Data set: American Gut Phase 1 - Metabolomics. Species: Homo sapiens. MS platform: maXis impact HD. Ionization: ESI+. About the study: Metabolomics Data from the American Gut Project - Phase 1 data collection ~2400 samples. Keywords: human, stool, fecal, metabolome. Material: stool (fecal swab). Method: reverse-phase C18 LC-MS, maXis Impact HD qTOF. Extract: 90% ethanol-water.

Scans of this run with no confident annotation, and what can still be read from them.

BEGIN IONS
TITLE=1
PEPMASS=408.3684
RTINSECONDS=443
408.3626 5
406.3510 6
392.3447 21
391.3423 100 C22H47O5+ loss of NH3
195.1230 43 C8H19O5+
177.1163 6
133.0870 7
89.0599 25
85.1017 4 C6H13+
END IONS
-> Tentatively 2-[2-[2-(2-tetradecoxyethoxy)ethoxy]ethoxy]ethanol, CCCCCCCCCCCCCCOCCOCCOCCOCCO or a related isomer (C22H46O5, [M+NH4]+). Likely class: Organooxygen compounds.
Ranked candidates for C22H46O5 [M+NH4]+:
2-[2-[2-(2-tetradecoxyethoxy)ethoxy]ethoxy]ethanol, CCCCCCCCCCCCCCOCCOCCOCCOCCO 0.60
something else 0.40

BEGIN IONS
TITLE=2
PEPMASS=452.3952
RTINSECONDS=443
452.4008 9
436.3715 24
435.3688 100 C24H51O6+ loss of NH3
240.1523 4
239.1483 27 C10H23O6+
177.1123 5
151.0953 5 C6H15O4+
133.0842 18
89.0606 28
END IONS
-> Likely formula C24H50O6 ([M+NH4]+, ion C24H54NO6+). Likely class: Organooxygen compounds. This scan alone may not settle the call.
Ranked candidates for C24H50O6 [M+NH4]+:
CCCCCCCCCCCCCCOCCOCCOCCOCCOCCO 0.47
something else 0.53

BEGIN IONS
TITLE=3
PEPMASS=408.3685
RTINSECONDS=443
392.3466 28
391.3420 100 C22H47O5+ loss of NH3
195.1238 33
177.1137 8
151.0985 4
133.0862 21
95.0861 4 C7H11+
89.0593 14
END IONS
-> Tentatively 2-[2-[2-(2-tetradecoxyethoxy)ethoxy]ethoxy]ethanol, CCCCCCCCCCCCCCOCCOCCOCCOCCO or a related isomer (C22H46O5, [M+NH4]+). Likely class: Organooxygen compounds.
Ranked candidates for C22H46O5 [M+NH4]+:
2-[2-[2-(2-tetradecoxyethoxy)ethoxy]ethoxy]ethanol, CCCCCCCCCCCCCCOCCOCCOCCOCCO 0.61
something else 0.39

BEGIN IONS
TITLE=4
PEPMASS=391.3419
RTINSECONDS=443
391.3433 77
308.3102 5
241.2554 7
240.2411 5
198.2380 5
196.1274 10
195.1228 100 C8H19O5+ loss of C14H28
195.0972 6
177.1128 8
151.1015 15
134.0915 9
133.0854 46
133.0614 5
132.1020 6
127.1486 12 C9H19+
99.1121 7
89.0599 67
85.1042 18
END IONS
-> Likely formula C22H46O5 ([M+H]+, ion C22H47O5+). This scan alone may not settle the call.
Ranked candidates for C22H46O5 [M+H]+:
2-[2-[2-(2-tetradecoxyethoxy)ethoxy]ethoxy]ethanol, CCCCCCCCCCCCCCOCCOCCOCCOCCO 0.31
2-[2-[2-(2-tetradecan-6-yloxyethoxy)ethoxy]ethoxy]ethanol, CCCCCCCCC(CCCCC)OCCOCCOCCOCCO 0.04
1-[2-[2-[2-(2-hexoxyethoxy)ethoxy]ethoxy]ethoxy]octane, CCCCCCCCOCCOCCOCCOCCOCCCCCC 0.04
1-[2-[2-[2-(2-heptoxyethoxy)ethoxy]ethoxy]ethoxy]heptane, CCCCCCCOCCOCCOCCOCCOCCCCCCC 0.04
something else 0.57

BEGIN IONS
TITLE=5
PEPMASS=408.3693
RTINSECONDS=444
393.3475 7
392.3457 20
391.3429 100 C22H47O5+ loss of NH3
347.3206 4
285.2789 4
203.1830 6
197.2233 4
195.1228 44 C8H19O5+
177.1114 5
147.1157 5 C11H15+
133.0870 9
89.0593 14
85.1023 5
END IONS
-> Tentatively 2-[2-[2-(2-tetradecoxyethoxy)ethoxy]ethoxy]ethanol, CCCCCCCCCCCCCCOCCOCCOCCOCCO or a related isomer (C22H46O5, [M+NH4]+). Likely class: Organooxygen compounds.
Ranked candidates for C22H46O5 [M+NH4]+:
2-[2-[2-(2-tetradecoxyethoxy)ethoxy]ethoxy]ethanol, CCCCCCCCCCCCCCOCCOCCOCCOCCO 0.60
something else 0.40

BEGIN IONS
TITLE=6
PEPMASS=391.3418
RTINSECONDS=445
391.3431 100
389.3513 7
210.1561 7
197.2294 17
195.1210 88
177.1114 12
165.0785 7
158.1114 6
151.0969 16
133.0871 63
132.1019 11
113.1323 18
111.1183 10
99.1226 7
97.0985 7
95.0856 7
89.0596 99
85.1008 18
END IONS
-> Composition C22H47O5+; not identified further. This scan alone may not settle the call.

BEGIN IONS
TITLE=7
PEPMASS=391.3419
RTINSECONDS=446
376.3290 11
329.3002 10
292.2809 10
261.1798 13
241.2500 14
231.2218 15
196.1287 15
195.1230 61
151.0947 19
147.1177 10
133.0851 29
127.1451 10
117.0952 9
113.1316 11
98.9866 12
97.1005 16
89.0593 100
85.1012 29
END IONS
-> By mass alone: 113.1316 C8H17+, 97.1005 C7H13+, 89.0593 C4H9O2+, 85.1012 C6H13+. Tentative formulas, best first: C22H47O5+ (score 0.48, explains 46%). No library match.

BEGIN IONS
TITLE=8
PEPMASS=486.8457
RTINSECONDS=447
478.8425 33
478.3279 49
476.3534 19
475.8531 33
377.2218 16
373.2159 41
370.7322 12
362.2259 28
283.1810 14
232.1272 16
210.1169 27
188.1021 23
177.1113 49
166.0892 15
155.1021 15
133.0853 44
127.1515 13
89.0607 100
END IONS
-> No confident formula. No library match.

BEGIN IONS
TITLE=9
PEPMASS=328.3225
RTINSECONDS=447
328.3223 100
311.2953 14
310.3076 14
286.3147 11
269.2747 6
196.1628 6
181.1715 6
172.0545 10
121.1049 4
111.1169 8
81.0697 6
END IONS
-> Best ion formula, uncertain: C20H42NO2+.

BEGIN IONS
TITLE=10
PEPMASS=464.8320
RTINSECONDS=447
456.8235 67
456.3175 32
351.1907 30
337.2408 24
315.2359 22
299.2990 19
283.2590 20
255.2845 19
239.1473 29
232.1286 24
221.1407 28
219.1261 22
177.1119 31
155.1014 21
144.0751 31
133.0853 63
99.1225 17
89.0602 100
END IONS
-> By mass alone: 89.0602 C4H9O2+. No confident formula. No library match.

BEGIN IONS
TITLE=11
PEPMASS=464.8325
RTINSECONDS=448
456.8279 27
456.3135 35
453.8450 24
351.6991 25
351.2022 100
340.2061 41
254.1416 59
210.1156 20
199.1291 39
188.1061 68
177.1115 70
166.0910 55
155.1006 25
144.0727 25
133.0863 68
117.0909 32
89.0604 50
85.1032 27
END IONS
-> By mass alone: 89.0604 C4H9O2+. No confident formula. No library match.

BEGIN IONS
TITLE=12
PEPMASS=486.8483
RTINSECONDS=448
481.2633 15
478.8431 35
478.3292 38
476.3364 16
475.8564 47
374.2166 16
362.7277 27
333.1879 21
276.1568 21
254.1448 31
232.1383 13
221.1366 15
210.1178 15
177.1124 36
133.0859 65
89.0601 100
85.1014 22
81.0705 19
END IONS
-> By mass alone: 89.0601 C4H9O2+, 85.1014 C6H13+, 81.0705 C6H9+. No confident formula. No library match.

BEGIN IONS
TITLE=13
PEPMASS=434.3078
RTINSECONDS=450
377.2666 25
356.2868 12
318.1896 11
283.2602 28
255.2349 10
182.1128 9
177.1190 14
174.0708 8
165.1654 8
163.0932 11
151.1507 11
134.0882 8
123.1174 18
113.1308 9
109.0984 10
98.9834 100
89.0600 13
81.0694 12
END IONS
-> By mass alone: 123.1174 C9H15+, 89.0600 C4H9O2+, 81.0694 C6H9+. No confident formula. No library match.

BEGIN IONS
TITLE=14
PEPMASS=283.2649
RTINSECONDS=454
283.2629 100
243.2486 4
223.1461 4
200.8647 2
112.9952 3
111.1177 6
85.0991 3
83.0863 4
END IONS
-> Best ion formula, uncertain: C18H35O2+. This scan alone may not settle the call.

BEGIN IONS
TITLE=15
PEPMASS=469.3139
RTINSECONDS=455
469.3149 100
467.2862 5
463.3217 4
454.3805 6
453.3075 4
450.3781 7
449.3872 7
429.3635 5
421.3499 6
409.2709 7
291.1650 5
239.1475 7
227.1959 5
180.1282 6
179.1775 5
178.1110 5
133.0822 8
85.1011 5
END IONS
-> Best ion formula, uncertain: C24H46NaO7+. Another ion of the same compound would help confirm this.

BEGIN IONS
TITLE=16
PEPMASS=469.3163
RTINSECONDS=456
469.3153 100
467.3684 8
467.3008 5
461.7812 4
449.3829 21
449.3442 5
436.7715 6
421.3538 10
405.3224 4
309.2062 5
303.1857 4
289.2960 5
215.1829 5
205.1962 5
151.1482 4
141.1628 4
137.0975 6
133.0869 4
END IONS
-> By mass alone: 151.1482 C11H19+, 141.1628 C10H21+. No confident formula. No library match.

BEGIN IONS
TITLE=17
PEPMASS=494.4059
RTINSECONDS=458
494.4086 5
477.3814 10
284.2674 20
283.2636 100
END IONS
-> Composition C26H56NO7+; not identified further. Some main peaks are unassigned, so the spectrum may be mixed.

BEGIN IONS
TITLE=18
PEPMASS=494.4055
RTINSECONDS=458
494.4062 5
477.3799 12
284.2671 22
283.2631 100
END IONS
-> Composition C26H56NO7+; not identified further. Some main peaks are unassigned, so the spectrum may be mixed.

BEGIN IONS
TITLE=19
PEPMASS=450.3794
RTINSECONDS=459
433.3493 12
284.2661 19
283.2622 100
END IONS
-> Composition C24H52NO6+; not identified further. Some main peaks are unassigned, so the spectrum may be mixed.

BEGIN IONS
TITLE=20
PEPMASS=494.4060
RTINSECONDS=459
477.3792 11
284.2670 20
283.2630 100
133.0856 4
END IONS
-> Composition C26H56NO7+; not identified further. Some main peaks are unassigned, so the spectrum may be mixed.

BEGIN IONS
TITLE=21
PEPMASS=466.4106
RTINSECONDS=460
466.4113 9 precursor
450.3859 25
449.3828 100 C25H53O6+ loss of NH3
405.2957 6
239.1467 32
211.2381 5
177.1137 8
133.0857 22
89.0597 17
END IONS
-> Best ion formula, uncertain: C25H56NO6+. Another ion of the same compound would help confirm this.

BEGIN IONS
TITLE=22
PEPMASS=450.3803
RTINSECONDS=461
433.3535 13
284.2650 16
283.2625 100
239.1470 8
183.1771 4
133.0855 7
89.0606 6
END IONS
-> Composition C24H52NO6+; not identified further. Some main peaks are unassigned, so the spectrum may be mixed.

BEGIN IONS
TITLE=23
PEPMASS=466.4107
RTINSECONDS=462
466.4070 21 precursor
451.3923 10
450.3854 30
449.3836 100 C25H53O6+ loss of NH3
239.1494 34 C10H23O6+
211.2430 5
177.1122 9
134.0867 5
133.0858 19
89.0598 34
END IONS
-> Tentatively CCCCCCCCCCCCCCCOCCOCCOCCOCCOCCO or a related isomer (C25H52O6, [M+NH4]+). Likely class: Organooxygen compounds.
Ranked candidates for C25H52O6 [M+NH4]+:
CCCCCCCCCCCCCCCOCCOCCOCCOCCOCCO 0.56
something else 0.44

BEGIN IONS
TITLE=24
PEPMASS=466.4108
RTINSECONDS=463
466.4130 12 precursor
451.3883 4
450.3868 22
449.3846 100 C25H53O6+ loss of NH3
239.1476 19 C10H23O6+
133.0861 20
113.1316 4 C8H17+
89.0602 37
END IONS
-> Tentatively CCCCCCCCCCCCCCCOCCOCCOCCOCCOCCO or a related isomer (C25H52O6, [M+NH4]+). Likely class: Organooxygen compounds.
Ranked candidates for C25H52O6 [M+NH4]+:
CCCCCCCCCCCCCCCOCCOCCOCCOCCOCCO 0.55
something else 0.45

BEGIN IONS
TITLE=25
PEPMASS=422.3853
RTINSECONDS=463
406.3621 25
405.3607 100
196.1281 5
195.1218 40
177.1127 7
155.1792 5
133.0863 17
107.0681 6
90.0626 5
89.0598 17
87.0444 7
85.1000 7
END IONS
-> Best ion formula, uncertain: C23H52NO5+. This scan alone may not settle the call.
